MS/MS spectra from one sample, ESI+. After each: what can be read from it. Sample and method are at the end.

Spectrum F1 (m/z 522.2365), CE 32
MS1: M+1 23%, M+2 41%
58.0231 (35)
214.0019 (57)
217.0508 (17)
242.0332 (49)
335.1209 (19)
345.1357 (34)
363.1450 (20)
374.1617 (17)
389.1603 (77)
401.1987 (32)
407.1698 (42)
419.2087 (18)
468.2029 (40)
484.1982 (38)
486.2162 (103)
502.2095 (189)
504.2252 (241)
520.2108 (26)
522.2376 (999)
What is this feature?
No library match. No formula scored well. Losses from the precursor: H2O to 504.2252, 2 H2O to 486.2162. It comes off at 803 s.

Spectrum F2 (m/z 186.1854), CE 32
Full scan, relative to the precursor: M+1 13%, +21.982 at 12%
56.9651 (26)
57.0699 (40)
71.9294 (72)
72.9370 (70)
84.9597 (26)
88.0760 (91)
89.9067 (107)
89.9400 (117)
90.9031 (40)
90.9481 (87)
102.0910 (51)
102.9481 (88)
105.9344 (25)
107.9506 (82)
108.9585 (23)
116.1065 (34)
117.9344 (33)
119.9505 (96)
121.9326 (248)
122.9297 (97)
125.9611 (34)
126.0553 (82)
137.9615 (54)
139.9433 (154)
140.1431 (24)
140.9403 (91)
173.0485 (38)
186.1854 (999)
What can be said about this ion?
Ion formula probably C11H24NO+. It comes off at 815 s.

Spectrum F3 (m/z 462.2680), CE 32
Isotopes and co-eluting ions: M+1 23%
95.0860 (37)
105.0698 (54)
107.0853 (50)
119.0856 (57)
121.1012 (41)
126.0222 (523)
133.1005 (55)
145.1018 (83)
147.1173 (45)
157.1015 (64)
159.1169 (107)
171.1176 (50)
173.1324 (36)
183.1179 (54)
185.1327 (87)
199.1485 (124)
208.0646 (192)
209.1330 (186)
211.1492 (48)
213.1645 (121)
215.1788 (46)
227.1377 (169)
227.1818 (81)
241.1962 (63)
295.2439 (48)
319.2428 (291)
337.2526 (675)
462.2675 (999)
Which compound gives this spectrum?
Ion formula probably C26H40NO4S+. It comes off at 806 s.
Fragment ions: 95.0860 = C7H11+; 105.0698 = C8H9+; 107.0853 = C8H11+; 119.0856 = C9H11+; 121.1012 = C9H13+; 126.0222 = C2H8NO3S+; 133.1005 = C10H13+; 145.1018 = C11H13+; 147.1173 = C11H15+; 157.1015 = C12H13+; 159.1169 = C12H15+; 171.1176 = C13H15+; 173.1324 = C13H17+; 183.1179 = C14H15+; 185.1327 = C14H17+; 199.1485 = C15H19+; 208.0646 = C7H14NO4S+; 209.1330 = C16H17+; 211.1492 = C16H19+; 213.1645 = C16H21+; 215.1788 = C16H23+; 241.1962 = C18H25+; 319.2428 = C24H31+ (loss of C2H9NO4S); 337.2526 = C24H33O+ (loss of C2H7NO3S); 462.2675 = C26H40NO4S+ precursor

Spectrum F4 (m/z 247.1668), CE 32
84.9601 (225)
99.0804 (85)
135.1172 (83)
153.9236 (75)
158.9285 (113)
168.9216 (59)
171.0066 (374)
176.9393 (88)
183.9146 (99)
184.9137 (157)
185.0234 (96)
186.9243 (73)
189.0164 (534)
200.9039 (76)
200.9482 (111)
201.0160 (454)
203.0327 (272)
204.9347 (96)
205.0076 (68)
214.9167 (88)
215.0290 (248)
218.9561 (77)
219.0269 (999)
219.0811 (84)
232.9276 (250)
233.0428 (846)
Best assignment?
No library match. No formula scored well. By mass alone: 135.1172 C10H15+, 99.0804 C6H11O+. The spectrum may be mixed. It comes off at 825 s.

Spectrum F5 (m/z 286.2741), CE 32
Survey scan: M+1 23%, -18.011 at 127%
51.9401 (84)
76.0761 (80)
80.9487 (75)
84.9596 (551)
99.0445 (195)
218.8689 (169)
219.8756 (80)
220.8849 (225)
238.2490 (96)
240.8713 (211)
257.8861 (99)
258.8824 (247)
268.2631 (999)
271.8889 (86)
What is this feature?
Composition C17H36NO2+; not identified further. Another ion of the same compound would help confirm this. It comes off at 810 s.

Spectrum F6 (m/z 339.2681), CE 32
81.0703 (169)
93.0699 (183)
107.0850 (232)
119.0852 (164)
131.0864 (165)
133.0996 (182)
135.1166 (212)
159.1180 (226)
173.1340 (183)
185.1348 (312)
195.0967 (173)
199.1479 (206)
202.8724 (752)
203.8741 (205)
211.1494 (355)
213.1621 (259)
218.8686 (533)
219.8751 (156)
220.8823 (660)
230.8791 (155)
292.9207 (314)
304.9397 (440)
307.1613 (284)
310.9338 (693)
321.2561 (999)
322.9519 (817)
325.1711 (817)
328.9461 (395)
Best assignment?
Composition C24H35O+; not identified further. Possibly formed in the source. The spectrum may be mixed. It comes off at 848 s.

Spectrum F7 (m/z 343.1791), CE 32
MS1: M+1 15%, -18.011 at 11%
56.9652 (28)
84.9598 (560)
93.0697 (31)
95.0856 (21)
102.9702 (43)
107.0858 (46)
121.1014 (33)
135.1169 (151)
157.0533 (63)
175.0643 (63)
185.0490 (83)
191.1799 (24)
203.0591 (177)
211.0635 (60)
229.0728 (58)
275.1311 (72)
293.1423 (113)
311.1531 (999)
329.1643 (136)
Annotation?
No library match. No formula scored well. Losses from the precursor: CH4O to 311.1531. By mass alone: 135.1169 C10H15+. It comes off at 805 s.

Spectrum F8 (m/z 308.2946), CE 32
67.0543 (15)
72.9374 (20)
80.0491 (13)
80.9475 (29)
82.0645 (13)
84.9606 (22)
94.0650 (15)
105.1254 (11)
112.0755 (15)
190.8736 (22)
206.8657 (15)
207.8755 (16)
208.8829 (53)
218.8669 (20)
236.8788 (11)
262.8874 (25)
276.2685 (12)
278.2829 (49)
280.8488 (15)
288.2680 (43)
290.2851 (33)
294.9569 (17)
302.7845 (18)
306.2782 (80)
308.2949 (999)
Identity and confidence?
Ion formula probably C20H38NO+. The spectrum may be mixed. It comes off at 834 s.

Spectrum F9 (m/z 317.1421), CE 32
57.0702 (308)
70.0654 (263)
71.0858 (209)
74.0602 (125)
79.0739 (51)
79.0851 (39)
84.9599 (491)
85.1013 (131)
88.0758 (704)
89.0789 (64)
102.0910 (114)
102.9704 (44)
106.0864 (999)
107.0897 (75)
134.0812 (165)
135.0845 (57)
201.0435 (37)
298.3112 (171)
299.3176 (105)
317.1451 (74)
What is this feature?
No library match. No formula scored well. By mass alone: 134.0812 C5H12NO3+, 106.0864 C4H12NO2+, 102.0910 C5H12NO+, 88.0758 C4H10NO+, 85.1013 C6H13+, 74.0602 C3H8NO+, 71.0858 C5H11+, 70.0654 C4H8N+, 57.0702 C4H9+. The spectrum may be mixed. It comes off at 829 s.

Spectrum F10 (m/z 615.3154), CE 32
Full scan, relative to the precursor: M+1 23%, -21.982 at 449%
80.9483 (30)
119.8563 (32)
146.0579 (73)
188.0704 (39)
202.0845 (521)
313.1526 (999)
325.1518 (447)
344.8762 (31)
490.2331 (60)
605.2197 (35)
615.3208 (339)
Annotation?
[M+Na]+ of C33H44N4O6, probably Urobilinogen, CCC1=C(C)C(Cc2[nH]c(Cc3[nH]c(CC4NC(=O)C(C)=C4CC)c(C)c3CCC(=O)O)c(CCC(=O)O)c2C)NC1=O. It comes off at 792 s.
Structure candidates for C33H44N4O6 [M+Na]+, most likely first: Urobilinogen, CCC1=C(C)C(Cc2[nH]c(Cc3[nH]c(CC4NC(=O)C(C)=C4CC)c(C)c3CCC(=O)O)c(CCC(=O)O)c2C)NC1=O, p=74%; CCC1=C(C)C(Cc2[nH]c(Cc3[nH]c(CC4NC(=O)C(CC)=C4C)c(C)c3CCC(=O)O)c(CCC(=O)O)c2C)NC1=O, p=8%; something else, p=18%
Fragment ions: 146.0579 = C7H9NNaO+; 202.0845 = C10H13NNaO2+; 313.1526 = C16H22N2NaO3+; 615.3208 = C33H44N4NaO6+ precursor

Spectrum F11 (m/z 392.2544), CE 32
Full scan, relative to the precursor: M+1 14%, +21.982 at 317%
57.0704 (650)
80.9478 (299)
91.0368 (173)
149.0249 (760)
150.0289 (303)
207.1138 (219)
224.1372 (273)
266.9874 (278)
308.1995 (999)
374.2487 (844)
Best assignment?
Ion formula probably C21H34N3O4+. This scan alone may not settle the call. It comes off at 811 s.

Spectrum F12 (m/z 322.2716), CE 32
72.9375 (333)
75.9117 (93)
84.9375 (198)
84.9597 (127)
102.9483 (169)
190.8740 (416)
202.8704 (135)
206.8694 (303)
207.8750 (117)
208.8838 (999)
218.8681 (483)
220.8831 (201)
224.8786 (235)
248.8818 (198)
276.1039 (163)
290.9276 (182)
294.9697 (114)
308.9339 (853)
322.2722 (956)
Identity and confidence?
Composition C18H37NNaO2+; not identified further. Another ion of the same compound would help confirm this. Some main peaks are unassigned, so the spectrum may be mixed. The spectrum may be mixed. It comes off at 834 s.

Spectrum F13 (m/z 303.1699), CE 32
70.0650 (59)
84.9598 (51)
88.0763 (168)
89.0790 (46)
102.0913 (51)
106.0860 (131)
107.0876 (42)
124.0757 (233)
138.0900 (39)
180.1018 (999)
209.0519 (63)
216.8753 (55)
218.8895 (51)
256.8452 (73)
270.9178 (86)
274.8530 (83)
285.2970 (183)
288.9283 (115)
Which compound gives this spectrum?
Ion formula probably C17H23N2O3+. The spectrum may be mixed. It comes off at 792 s.
Fragment ions: 70.0650 = C4H8N+; 88.0763 = C4H10NO+; 102.0913 = C5H12NO+; 106.0860 = C4H12NO2+ (loss of C13H11NO); 124.0757 = C7H10NO+ (loss of C10H13NO2); 180.1018 = C10H14NO2+ (loss of C7H9NO)

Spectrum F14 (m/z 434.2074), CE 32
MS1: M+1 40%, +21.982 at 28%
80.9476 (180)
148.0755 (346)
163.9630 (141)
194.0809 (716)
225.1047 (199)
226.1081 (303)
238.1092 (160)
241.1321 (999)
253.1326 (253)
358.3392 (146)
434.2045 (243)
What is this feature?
Ion formula probably C25H28N3O4+. It comes off at 850 s.

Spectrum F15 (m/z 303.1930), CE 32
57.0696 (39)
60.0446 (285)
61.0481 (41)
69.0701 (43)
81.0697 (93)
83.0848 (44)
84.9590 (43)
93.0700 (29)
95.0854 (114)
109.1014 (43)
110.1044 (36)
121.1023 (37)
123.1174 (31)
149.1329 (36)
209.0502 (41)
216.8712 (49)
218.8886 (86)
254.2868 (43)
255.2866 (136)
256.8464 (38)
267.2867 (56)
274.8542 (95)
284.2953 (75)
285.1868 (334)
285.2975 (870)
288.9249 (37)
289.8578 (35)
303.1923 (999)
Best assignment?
Ion formula probably C17H28NaO3+. Another ion of the same compound would help confirm this. The spectrum may be mixed. It comes off at 846 s.

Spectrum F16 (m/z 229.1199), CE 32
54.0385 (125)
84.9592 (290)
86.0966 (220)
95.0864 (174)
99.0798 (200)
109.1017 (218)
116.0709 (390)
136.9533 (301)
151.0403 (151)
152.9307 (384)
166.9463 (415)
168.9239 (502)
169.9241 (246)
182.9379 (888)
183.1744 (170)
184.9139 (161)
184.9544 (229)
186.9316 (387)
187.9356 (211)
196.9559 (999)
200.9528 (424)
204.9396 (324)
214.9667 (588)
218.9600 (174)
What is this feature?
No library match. No formula scored well. By mass alone: 116.0709 C5H10NO2+, 109.1017 C8H13+, 86.0966 C5H12N+. It comes off at 812 s.

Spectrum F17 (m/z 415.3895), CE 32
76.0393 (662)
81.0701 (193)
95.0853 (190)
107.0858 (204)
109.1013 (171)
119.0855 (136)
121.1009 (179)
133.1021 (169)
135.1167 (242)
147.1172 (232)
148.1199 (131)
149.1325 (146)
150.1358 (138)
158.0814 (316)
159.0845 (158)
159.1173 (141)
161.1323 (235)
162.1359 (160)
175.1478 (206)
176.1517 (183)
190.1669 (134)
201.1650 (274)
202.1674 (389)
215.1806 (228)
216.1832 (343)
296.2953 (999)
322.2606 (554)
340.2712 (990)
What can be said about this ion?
Composition C24H51N2O3+; not identified further. This scan alone may not settle the call. The spectrum may be mixed. It comes off at 847 s.
Fragment ions: 76.0393 = C2H6NO2+; 81.0701 = C6H9+; 95.0853 = C7H11+; 107.0858 = C8H11+; 109.1013 = C8H13+; 119.0855 = C9H11+; 121.1009 = C9H13+; 133.1021 = C10H13+; 135.1167 = C10H15+; 147.1172 = C11H15+; 149.1325 = C11H17+; 158.0814 = C7H12NO3+; 159.1173 = C12H15+; 161.1323 = C12H17+; 175.1478 = C13H19+; 215.1806 = C16H23+; 296.2953 = C19H38NO+ (loss of C5H13NO2)

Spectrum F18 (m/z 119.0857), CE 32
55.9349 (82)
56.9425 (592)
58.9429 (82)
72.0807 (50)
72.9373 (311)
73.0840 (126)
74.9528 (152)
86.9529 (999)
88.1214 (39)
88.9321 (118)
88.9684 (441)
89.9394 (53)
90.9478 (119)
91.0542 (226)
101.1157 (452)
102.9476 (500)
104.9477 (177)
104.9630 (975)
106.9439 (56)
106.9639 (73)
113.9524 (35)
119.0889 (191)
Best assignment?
Ion formula probably C9H11+. Possibly formed in the source. Some main peaks are unassigned, so the spectrum may be mixed. The spectrum may be mixed. It comes off at 839 s.

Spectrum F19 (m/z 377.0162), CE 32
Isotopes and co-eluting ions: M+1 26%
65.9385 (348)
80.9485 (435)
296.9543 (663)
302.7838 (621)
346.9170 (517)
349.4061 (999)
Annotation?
Likely inorganic or metal-containing ion. It comes off at 844 s.

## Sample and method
Source: Homo sapiens
Mass spectrometer: Thermo Q Exactive HF-X Orbitrap
Study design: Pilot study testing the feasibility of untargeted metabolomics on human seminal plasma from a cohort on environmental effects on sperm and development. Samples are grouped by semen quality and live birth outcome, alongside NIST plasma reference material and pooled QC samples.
Run details: birth outcome: Live birth; material: seminal plasma; clinical group: low semen quality; chromatography: Reversed phase; Acquity UPLC HSS T3 C18 (100 x 2.1mm, 1.8um); seminal quality: LSQ
Project: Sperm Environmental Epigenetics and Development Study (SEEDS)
